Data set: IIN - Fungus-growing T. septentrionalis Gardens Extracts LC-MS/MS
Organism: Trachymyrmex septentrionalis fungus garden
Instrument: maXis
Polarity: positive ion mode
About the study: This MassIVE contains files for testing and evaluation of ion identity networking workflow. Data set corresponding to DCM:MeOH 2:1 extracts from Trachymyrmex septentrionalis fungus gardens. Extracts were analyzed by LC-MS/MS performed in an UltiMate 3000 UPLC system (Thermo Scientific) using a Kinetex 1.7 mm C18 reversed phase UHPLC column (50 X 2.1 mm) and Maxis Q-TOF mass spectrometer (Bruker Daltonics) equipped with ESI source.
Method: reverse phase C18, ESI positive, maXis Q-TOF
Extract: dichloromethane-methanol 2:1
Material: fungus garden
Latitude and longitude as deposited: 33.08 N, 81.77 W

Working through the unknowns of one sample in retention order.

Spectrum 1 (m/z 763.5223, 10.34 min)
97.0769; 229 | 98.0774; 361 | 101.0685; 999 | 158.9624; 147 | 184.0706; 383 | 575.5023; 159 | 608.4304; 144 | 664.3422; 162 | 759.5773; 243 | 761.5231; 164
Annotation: Tentative composition C39H76N2O10P+.

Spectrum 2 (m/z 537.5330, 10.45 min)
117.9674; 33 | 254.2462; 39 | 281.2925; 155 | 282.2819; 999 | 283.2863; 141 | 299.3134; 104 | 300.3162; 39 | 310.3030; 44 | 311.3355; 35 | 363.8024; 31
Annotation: Ion formula C34H69N2O2+; adduct and structure open.

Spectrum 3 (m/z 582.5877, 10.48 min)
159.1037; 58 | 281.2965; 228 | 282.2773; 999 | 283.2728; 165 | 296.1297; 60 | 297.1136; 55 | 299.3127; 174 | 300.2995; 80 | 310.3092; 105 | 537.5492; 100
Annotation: Tentative composition C36H76N3O2+. This scan alone may not settle the call.
Structure candidates for C36H72N2O2 [M+NH4]+, most likely first: 0.35 N-[2-(hexadecanoylamino)ethyl]octadecanamide, CCCCCCCCCCCCCCCCCC(=O)NCCNC(=O)CCCCCCCCCCCCCCC | 0.65 not listed
Peak formulas, by exact mass: 281.2965: C18H37N2+ | 282.2773: C18H36NO+ | 283.2728: C17H35N2O+ | 300.2995: C17H38N3O+ | 310.3092: C20H40NO+

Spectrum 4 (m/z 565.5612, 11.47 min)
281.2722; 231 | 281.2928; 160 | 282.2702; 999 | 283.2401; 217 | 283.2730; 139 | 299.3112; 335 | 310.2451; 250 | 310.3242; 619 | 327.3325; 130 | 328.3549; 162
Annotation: Tentative composition C36H73N2O2+. This scan alone may not settle the call. Much of the strong signal is not assigned to this ion.

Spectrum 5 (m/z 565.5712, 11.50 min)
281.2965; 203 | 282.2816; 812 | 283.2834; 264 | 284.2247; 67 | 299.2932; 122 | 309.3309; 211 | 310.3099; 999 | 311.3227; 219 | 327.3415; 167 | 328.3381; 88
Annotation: Ion formula C36H73N2O2+; adduct and structure open. This scan alone may not settle the call.

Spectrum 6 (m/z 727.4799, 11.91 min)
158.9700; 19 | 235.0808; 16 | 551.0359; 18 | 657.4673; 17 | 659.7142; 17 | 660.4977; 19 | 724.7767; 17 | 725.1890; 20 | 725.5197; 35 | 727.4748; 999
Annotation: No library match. Formula: undetermined.

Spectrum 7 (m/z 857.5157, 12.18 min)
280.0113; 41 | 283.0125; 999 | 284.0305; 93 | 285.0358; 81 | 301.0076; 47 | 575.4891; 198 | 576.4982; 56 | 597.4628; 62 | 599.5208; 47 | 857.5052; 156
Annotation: Likely the lipid PI 34:2 (C43H79O13P, [M+Na]+).
Peak formulas, by exact mass: 301.0076: C9H11NaO8P+ | 857.5052: precursor

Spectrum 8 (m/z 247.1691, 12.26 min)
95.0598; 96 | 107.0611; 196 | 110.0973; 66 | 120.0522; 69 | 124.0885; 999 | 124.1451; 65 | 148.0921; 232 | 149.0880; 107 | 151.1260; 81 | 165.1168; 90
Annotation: Tentative composition C16H23O2+.

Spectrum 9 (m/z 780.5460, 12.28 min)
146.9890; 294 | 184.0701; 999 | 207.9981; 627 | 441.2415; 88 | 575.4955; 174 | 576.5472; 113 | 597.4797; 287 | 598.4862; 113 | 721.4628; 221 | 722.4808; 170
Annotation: Tentative composition C44H79NO8P+. This scan alone may not settle the call.

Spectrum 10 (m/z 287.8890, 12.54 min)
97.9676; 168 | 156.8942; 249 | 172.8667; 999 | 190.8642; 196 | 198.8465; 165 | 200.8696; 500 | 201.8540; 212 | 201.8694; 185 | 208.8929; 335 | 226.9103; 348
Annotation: Tentative composition C4H5Cl2KNO5S+. This scan alone may not settle the call. Much of the strong signal is not assigned to this ion.

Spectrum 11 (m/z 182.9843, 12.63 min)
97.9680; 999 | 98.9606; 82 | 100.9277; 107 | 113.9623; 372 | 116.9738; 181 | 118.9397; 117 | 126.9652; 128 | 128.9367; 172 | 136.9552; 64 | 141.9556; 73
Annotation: Likely inorganic or metal-containing ion.

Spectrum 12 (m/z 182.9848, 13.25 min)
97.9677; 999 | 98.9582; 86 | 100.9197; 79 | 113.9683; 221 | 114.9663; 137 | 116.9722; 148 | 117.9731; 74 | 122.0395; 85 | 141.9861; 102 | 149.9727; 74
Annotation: Likely inorganic or metal-containing ion. This scan alone may not settle the call.
